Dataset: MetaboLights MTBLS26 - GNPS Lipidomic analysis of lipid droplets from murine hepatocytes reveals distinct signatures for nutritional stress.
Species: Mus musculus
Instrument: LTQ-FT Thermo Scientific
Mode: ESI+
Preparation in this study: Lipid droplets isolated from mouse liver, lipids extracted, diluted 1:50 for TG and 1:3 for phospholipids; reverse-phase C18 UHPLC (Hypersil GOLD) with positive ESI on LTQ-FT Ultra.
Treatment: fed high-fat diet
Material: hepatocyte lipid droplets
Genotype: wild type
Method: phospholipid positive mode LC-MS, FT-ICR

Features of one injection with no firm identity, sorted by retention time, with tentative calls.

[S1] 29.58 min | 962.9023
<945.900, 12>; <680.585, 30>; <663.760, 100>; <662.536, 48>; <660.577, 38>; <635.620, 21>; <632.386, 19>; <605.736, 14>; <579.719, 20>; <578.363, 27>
Best ion formula, uncertain: C61H120NO6+. A better scan would help confirm this.

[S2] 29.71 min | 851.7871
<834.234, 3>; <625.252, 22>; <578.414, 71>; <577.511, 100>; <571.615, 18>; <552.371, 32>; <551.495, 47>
Best ion formula, uncertain: C57H103O4+. Some main peaks are unassigned, so the spectrum may be mixed.

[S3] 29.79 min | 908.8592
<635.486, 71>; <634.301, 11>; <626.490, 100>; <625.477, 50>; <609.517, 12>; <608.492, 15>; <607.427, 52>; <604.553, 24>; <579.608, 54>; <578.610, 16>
Fragments: 604.553 C35H74NO6+, 579.608 C39H79O2+. Best ion formula, uncertain: C57H114NO6+. Some main peaks are unassigned, so the spectrum may be mixed.
